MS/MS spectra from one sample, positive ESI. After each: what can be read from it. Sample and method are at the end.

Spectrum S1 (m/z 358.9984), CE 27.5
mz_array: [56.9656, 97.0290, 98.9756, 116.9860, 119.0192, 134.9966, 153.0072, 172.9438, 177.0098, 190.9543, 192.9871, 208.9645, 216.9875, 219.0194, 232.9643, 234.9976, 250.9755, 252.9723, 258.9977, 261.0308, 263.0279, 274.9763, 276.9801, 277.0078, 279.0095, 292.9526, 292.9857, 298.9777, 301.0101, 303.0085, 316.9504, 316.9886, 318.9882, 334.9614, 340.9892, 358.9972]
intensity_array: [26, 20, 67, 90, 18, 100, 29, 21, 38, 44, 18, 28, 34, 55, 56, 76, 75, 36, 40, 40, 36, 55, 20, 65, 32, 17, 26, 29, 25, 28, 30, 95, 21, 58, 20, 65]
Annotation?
Reads as inorganic or metal-containing ion. (p = 0.80).

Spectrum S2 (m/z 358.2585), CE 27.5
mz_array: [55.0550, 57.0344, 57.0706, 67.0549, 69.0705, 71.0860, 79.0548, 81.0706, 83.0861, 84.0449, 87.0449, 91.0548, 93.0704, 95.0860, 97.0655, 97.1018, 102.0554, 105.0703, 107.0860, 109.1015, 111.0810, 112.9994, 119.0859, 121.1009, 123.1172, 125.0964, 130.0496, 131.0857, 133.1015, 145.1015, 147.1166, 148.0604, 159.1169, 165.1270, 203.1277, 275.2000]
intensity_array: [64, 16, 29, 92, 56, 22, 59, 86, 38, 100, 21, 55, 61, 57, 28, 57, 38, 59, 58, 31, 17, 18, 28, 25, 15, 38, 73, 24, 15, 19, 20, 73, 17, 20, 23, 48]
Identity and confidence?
[M+H]+ of C19H35NO5; a weak lead is 2-(tetradecanoylamino)pentanedioic acid, CCCCCCCCCCCCCC(=O)NC(CCC(=O)O)C(=O)O or something close to it. (p = 0.52).
Chance of each structure for C19H35NO5 [M+H]+: 2-(tetradecanoylamino)pentanedioic acid, CCCCCCCCCCCCCC(=O)NC(CCC(=O)O)C(=O)O 52% | 4-amino-5-oxo-5-tetradecanoyloxypentanoic acid, CCCCCCCCCCCCCC(=O)OC(=O)C(N)CCC(=O)O 3% | none of these 45%
Peak formulas, by exact mass: m/z 275.2000 C18H27O2+ (loss of CH9NO3) | m/z 203.1277 C10H19O4+ (loss of C9H17NO) | m/z 165.1270 C11H17O+ (loss of C8H19NO4) | m/z 159.1169 C12H15+ (loss of C7H21NO5) | m/z 148.0604 C5H10NO4+ | m/z 147.1166 C11H15+ | m/z 145.1015 C11H13+ | m/z 133.1015 C10H13+ | m/z 131.0857 C10H11+ | m/z 130.0496 C5H8NO3+ | m/z 125.0964 C8H13O+ | m/z 123.1172 C9H15+ | m/z 121.1009 C9H13+ | m/z 119.0859 C9H11+ | m/z 111.0810 C7H11O+ | m/z 109.1015 C8H13+ | m/z 107.0860 C8H11+ | m/z 105.0703 C8H9+ | m/z 102.0554 C4H8NO2+ | m/z 97.1018 C7H13+ | m/z 97.0655 C6H9O+ | m/z 95.0860 C7H11+ | m/z 93.0704 C7H9+ | m/z 91.0548 C7H7+ | m/z 87.0449 C4H7O2+ | m/z 84.0449 C4H6NO+ | m/z 83.0861 C6H11+ | m/z 81.0706 C6H9+ | m/z 79.0548 C6H7+ | m/z 71.0860 C5H11+ | m/z 69.0705 C5H9+ | m/z 67.0549 C5H7+ | m/z 57.0706 C4H9+ | m/z 57.0344 C3H5O+ | m/z 55.0550 C4H7+

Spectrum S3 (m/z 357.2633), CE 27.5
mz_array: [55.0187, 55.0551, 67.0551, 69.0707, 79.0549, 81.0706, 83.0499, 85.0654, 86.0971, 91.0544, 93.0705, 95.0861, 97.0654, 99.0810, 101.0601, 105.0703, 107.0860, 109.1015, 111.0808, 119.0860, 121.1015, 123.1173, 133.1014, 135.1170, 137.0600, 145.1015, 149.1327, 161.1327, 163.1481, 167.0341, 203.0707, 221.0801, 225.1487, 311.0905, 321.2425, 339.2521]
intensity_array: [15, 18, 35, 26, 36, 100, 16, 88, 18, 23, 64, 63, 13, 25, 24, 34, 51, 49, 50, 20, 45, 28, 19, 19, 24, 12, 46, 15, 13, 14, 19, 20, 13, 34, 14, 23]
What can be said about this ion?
Neutral losses: 2 H2O to 321.2425. By mass alone: 163.1481 C12H19+, 149.1327 C11H17+, 145.1015 C11H13+, 137.0600 C8H9O2+, 135.1170 C10H15+, 133.1014 C10H13+, 123.1173 C9H15+, 121.1015 C9H13+, 119.0860 C9H11+, 111.0808 C7H11O+, 109.1015 C8H13+, 107.0860 C8H11+, 105.0703 C8H9+, 101.0601 C5H9O2+, 99.0810 C6H11O+, 97.0654 C6H9O+, 95.0861 C7H11+, 93.0705 C7H9+, 91.0544 C7H7+, 85.0654 C5H9O+.

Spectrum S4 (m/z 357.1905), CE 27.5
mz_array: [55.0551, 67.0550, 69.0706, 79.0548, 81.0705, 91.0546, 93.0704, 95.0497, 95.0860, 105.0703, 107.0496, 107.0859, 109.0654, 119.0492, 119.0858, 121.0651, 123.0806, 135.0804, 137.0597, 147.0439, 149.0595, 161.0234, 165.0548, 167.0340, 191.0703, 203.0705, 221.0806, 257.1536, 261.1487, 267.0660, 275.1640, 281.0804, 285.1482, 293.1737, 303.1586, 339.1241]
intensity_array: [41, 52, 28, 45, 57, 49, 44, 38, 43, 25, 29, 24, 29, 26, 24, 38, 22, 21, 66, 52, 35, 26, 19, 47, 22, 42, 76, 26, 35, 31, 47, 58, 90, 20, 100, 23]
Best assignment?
C18H29O7+; most likely C18H28O7 as [M+H]+. No structure assigned. (p = 0.82).
Peak formulas, by exact mass: m/z 303.1586 C18H23O4+ (loss of 3 H2O) | m/z 285.1482 C18H21O3+ (loss of H8O4) | m/z 275.1640 C17H23O3+ (loss of CH6O4) | m/z 261.1487 C16H21O3+ (loss of C2H8O4) | m/z 257.1536 C17H21O2+ (loss of CH8O5) | m/z 191.0703 C11H11O3+ (loss of C7H18O4) | m/z 167.0340 C8H7O4+ (loss of C10H22O3) | m/z 165.0548 C9H9O3+ (loss of C9H20O4) | m/z 161.0234 C9H5O3+ (loss of C9H24O4) | m/z 149.0595 C9H9O2+ | m/z 147.0439 C9H7O2+ | m/z 137.0597 C8H9O2+ | m/z 135.0804 C9H11O+ | m/z 123.0806 C8H11O+ | m/z 121.0651 C8H9O+ | m/z 119.0858 C9H11+ | m/z 119.0492 C8H7O+ | m/z 109.0654 C7H9O+ | m/z 107.0859 C8H11+ | m/z 107.0496 C7H7O+ | m/z 105.0703 C8H9+ | m/z 95.0860 C7H11+ | m/z 95.0497 C6H7O+ | m/z 93.0704 C7H9+ | m/z 91.0546 C7H7+ | m/z 81.0705 C6H9+ | m/z 79.0548 C6H7+ | m/z 69.0706 C5H9+ | m/z 67.0550 C5H7+ | m/z 55.0551 C4H7+

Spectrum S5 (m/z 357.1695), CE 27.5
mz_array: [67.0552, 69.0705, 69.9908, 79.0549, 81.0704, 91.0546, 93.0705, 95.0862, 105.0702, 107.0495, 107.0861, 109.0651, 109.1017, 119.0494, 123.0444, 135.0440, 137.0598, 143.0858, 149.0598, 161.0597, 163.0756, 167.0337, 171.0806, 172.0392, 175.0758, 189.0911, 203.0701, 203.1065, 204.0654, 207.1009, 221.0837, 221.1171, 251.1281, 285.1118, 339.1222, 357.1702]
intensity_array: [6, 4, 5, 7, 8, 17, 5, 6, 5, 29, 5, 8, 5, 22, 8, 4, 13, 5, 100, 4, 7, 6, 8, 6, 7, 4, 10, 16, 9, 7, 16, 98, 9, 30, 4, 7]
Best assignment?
C21H25O5+; most likely C21H24O5 as [M+H]+. No structure assigned. (p = 0.76).
Peak formulas, by exact mass: m/z 357.1702 C21H25O5+ (precursor) | m/z 285.1118 C17H17O4+ (loss of C4H8O) | m/z 251.1281 C14H19O4+ (loss of C7H6O) | m/z 221.1171 C13H17O3+ (loss of C8H8O2) | m/z 207.1009 C12H15O3+ (loss of C9H10O2) | m/z 203.1065 C13H15O2+ (loss of C8H10O3) | m/z 203.0701 C12H11O3+ (loss of C9H14O2) | m/z 175.0758 C11H11O2+ (loss of C10H14O3) | m/z 171.0806 C12H11O+ (loss of C9H14O4) | m/z 167.0337 C8H7O4+ (loss of C13H18O) | m/z 163.0756 C10H11O2+ (loss of C11H14O3) | m/z 161.0597 C10H9O2+ (loss of C11H16O3) | m/z 149.0598 C9H9O2+ | m/z 143.0858 C11H11+ | m/z 137.0598 C8H9O2+ | m/z 135.0440 C8H7O2+ | m/z 123.0444 C7H7O2+ | m/z 119.0494 C8H7O+ | m/z 109.1017 C8H13+ | m/z 109.0651 C7H9O+ | m/z 107.0861 C8H11+ | m/z 107.0495 C7H7O+ | m/z 105.0702 C8H9+ | m/z 95.0862 C7H11+ | m/z 93.0705 C7H9+ | m/z 91.0546 C7H7+ | m/z 81.0704 C6H9+ | m/z 79.0549 C6H7+ | m/z 69.0705 C5H9+ | m/z 67.0552 C5H7+

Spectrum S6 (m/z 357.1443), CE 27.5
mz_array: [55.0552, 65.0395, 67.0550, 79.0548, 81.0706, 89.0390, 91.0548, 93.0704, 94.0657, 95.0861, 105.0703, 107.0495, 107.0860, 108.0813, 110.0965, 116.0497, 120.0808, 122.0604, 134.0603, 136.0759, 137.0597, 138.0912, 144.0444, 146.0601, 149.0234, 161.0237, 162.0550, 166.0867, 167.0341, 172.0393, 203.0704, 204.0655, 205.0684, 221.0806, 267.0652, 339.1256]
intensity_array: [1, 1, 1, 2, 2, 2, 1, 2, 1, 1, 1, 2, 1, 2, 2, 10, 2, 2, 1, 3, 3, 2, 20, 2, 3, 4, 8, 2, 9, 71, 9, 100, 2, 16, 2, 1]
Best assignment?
C19H21N2O5+; most likely C19H20N2O5 as [M+H]+. No structure assigned. (p = 0.73).
Peak formulas, by exact mass: m/z 221.0806 C12H13O4+ (loss of C7H8N2O) | m/z 204.0655 C11H10NO3+ (loss of C8H11NO2) | m/z 203.0704 C12H11O3+ (loss of C7H10N2O2) | m/z 172.0393 C10H6NO2+ (loss of C9H15NO3) | m/z 167.0341 C8H7O4+ (loss of C11H14N2O) | m/z 162.0550 C9H8NO2+ (loss of C10H13NO3) | m/z 144.0444 C9H6NO+ | m/z 116.0497 C8H6N+

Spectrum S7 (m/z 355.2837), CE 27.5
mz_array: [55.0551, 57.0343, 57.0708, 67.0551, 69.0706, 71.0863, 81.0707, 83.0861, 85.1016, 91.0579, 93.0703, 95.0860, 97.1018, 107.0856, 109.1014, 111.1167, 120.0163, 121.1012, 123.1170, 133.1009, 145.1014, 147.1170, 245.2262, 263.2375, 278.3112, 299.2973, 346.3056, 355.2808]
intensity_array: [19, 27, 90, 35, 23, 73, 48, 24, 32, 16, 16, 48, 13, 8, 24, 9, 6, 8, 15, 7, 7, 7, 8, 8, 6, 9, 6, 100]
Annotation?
By mass alone: 147.1170 C11H15+, 145.1014 C11H13+, 133.1009 C10H13+, 123.1170 C9H15+, 121.1012 C9H13+, 111.1167 C8H15+, 109.1014 C8H13+, 107.0856 C8H11+, 97.1018 C7H13+, 95.0860 C7H11+, 93.0703 C7H9+, 85.1016 C6H13+, 83.0861 C6H11+.

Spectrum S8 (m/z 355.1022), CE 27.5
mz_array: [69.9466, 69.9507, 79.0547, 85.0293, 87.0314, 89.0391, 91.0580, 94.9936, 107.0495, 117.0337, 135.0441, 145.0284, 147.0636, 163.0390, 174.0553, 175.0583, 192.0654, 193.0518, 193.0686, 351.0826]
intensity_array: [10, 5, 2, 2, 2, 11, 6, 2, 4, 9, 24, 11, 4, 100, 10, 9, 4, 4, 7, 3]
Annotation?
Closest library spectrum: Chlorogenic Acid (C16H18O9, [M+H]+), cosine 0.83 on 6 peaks; too weak to name it. By mass alone: 89.0391 C7H5+.

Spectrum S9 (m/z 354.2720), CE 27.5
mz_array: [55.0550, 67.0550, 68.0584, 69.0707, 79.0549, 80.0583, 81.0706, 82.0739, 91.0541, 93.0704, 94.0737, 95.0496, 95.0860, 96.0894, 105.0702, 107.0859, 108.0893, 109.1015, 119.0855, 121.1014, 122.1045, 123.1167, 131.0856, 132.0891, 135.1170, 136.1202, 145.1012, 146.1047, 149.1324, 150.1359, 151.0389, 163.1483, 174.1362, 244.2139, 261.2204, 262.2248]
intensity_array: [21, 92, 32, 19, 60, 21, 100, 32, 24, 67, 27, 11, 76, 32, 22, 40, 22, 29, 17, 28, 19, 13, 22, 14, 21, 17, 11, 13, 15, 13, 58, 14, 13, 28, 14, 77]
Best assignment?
By mass alone: 151.0389 C8H7O3+, 149.1324 C11H17+, 145.1012 C11H13+, 135.1170 C10H15+, 131.0856 C10H11+, 123.1167 C9H15+, 121.1014 C9H13+, 119.0855 C9H11+, 109.1015 C8H13+, 107.0859 C8H11+, 105.0702 C8H9+, 95.0860 C7H11+, 95.0496 C6H7O+, 93.0704 C7H9+, 91.0541 C7H7+.

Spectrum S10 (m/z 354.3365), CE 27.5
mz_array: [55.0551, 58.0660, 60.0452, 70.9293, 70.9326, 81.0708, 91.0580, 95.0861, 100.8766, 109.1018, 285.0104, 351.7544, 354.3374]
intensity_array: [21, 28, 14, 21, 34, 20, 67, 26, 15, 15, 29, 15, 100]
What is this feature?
By mass alone: 109.1018 C8H13+, 95.0861 C7H11+.

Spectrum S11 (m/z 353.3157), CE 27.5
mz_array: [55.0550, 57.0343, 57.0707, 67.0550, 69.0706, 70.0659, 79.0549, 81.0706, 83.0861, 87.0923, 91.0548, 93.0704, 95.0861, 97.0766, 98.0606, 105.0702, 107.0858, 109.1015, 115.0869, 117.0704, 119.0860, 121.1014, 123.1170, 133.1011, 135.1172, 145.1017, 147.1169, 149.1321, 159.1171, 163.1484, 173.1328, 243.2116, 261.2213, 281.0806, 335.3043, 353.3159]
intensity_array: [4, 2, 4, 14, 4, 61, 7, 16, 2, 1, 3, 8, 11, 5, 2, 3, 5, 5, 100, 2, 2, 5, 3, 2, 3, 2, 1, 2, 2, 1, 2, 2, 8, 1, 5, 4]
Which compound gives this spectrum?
C21H41N2O2+; most likely C21H40N2O2 as [M+H]+. No structure assigned. (p = 0.75).
Chance of each structure for C21H40N2O2 [M+H]+: CCCCCCCCCCCCCCCC(=O)NC1CCCNC1=O (in silico) 19% | none of these 81%
Peak formulas, by exact mass: m/z 353.3159 C21H41N2O2+ (precursor) | m/z 261.2213 C18H29O+ (loss of C3H12N2O) | m/z 121.1014 C9H13+ | m/z 115.0869 C5H11N2O+ | m/z 109.1015 C8H13+ | m/z 107.0858 C8H11+ | m/z 97.0766 C5H9N2+ | m/z 95.0861 C7H11+ | m/z 93.0704 C7H9+ | m/z 81.0706 C6H9+ | m/z 79.0549 C6H7+ | m/z 70.0659 C4H8N+ | m/z 67.0550 C5H7+

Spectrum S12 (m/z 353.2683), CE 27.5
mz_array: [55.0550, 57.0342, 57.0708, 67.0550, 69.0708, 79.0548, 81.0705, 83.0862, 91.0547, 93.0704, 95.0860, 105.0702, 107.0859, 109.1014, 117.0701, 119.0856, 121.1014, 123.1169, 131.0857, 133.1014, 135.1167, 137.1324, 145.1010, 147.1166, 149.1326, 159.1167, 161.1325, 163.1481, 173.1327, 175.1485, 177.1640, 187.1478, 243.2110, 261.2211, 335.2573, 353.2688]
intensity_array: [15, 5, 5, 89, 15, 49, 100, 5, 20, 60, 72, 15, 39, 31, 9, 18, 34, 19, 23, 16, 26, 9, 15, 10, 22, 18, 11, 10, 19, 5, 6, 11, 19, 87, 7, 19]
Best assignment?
Tentatively the lipid MG 18:3 (C21H36O4, [M+H]+). (p = 0.57).
Peak formulas, by exact mass: m/z 353.2688 C21H37O4+ (precursor) | m/z 261.2211 C18H29O+ (loss of C3H8O3) | m/z 243.2110 C18H27+ (loss of C3H10O4) | m/z 187.1478 C14H19+ (loss of C7H18O4) | m/z 177.1640 C13H21+ (loss of C8H16O4) | m/z 175.1485 C13H19+ (loss of C8H18O4) | m/z 173.1327 C13H17+ (loss of C8H20O4) | m/z 163.1481 C12H19+ (loss of C9H18O4) | m/z 161.1325 C12H17+ (loss of C9H20O4) | m/z 159.1167 C12H15+ (loss of C9H22O4) | m/z 149.1326 C11H17+ | m/z 147.1166 C11H15+ | m/z 145.1010 C11H13+ | m/z 137.1324 C10H17+ | m/z 135.1167 C10H15+ | m/z 133.1014 C10H13+ | m/z 131.0857 C10H11+ | m/z 123.1169 C9H15+ | m/z 121.1014 C9H13+ | m/z 119.0856 C9H11+ | m/z 117.0701 C9H9+ | m/z 109.1014 C8H13+ | m/z 107.0859 C8H11+ | m/z 105.0702 C8H9+ | m/z 95.0860 C7H11+ | m/z 93.0704 C7H9+ | m/z 91.0547 C7H7+ | m/z 83.0862 C6H11+ | m/z 81.0705 C6H9+ | m/z 79.0548 C6H7+ | m/z 69.0708 C5H9+ | m/z 67.0550 C5H7+ | m/z 57.0708 C4H9+ | m/z 57.0342 C3H5O+ | m/z 55.0550 C4H7+

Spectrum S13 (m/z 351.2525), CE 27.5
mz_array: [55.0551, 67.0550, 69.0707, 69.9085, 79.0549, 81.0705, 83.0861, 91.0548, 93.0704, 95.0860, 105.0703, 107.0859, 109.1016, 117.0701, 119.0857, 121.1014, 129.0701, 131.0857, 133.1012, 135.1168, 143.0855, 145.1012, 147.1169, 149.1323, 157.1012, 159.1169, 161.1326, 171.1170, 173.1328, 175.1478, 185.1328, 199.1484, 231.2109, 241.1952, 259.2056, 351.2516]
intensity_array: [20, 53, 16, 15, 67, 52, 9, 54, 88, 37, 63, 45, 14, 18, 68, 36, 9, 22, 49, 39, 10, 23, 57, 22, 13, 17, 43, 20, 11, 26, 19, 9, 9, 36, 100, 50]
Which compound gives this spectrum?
C21H35O4+; most likely C21H34O4 as [M+H]+. No structure assigned. (p = 0.93).
Peak formulas, by exact mass: m/z 351.2516 C21H35O4+ (precursor) | m/z 259.2056 C18H27O+ (loss of C3H8O3) | m/z 241.1952 C18H25+ (loss of C3H10O4) | m/z 231.2109 C17H27+ (loss of C4H8O4) | m/z 185.1328 C14H17+ (loss of C7H18O4) | m/z 175.1478 C13H19+ (loss of C8H16O4) | m/z 173.1328 C13H17+ (loss of C8H18O4) | m/z 171.1170 C13H15+ (loss of C8H20O4) | m/z 161.1326 C12H17+ (loss of C9H18O4) | m/z 159.1169 C12H15+ (loss of C9H20O4) | m/z 157.1012 C12H13+ (loss of C9H22O4) | m/z 149.1323 C11H17+ | m/z 147.1169 C11H15+ | m/z 145.1012 C11H13+ | m/z 143.0855 C11H11+ | m/z 135.1168 C10H15+ | m/z 133.1012 C10H13+ | m/z 131.0857 C10H11+ | m/z 129.0701 C10H9+ | m/z 121.1014 C9H13+ | m/z 119.0857 C9H11+ | m/z 117.0701 C9H9+ | m/z 109.1016 C8H13+ | m/z 107.0859 C8H11+ | m/z 105.0703 C8H9+ | m/z 95.0860 C7H11+ | m/z 93.0704 C7H9+ | m/z 91.0548 C7H7+ | m/z 83.0861 C6H11+ | m/z 81.0705 C6H9+ | m/z 79.0549 C6H7+ | m/z 69.0707 C5H9+ | m/z 67.0550 C5H7+ | m/z 55.0551 C4H7+

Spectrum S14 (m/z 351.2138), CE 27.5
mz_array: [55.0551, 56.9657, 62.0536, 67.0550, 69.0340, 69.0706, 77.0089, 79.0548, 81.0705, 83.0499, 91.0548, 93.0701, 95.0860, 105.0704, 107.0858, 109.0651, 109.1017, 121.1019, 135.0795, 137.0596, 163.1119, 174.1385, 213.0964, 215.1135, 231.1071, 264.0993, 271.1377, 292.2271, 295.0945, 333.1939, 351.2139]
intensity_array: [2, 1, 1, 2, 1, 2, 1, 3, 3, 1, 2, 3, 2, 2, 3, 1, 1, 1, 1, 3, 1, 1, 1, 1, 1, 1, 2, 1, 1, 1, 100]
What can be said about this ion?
By mass alone: 109.1017 C8H13+, 109.0651 C7H9O+, 107.0858 C8H11+, 105.0704 C8H9+, 95.0860 C7H11+, 93.0701 C7H9+, 91.0548 C7H7+, 81.0705 C6H9+, 79.0548 C6H7+, 69.0340 C4H5O+.

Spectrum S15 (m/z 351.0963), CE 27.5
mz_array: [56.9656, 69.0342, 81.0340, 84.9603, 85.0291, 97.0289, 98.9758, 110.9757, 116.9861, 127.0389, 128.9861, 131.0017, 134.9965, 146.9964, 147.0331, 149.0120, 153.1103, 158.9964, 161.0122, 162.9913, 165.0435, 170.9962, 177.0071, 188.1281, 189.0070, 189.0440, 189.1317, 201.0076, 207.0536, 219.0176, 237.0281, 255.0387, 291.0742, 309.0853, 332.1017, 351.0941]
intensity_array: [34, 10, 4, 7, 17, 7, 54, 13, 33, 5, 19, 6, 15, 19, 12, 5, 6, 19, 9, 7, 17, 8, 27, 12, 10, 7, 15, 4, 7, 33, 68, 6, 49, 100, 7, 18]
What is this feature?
Reads as calcium adduct ion (CaC12H23O9+). (p = 0.72).

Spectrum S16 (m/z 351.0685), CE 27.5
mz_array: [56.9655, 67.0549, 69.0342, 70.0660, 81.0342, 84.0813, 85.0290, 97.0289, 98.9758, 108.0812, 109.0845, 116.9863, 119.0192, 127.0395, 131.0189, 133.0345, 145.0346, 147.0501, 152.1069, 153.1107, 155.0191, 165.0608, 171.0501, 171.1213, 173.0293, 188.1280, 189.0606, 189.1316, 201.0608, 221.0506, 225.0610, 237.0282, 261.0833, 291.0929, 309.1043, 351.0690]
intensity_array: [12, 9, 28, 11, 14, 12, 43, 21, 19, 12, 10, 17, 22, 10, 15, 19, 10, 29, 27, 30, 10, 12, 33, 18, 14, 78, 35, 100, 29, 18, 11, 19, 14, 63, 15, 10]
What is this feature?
By mass alone: 127.0395 C6H7O3+, 108.0812 C7H10N+, 97.0289 C5H5O2+, 85.0290 C4H5O2+, 84.0813 C5H10N+.

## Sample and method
Source given for the study: Morus alba
MS platform: Q Exactive
Title: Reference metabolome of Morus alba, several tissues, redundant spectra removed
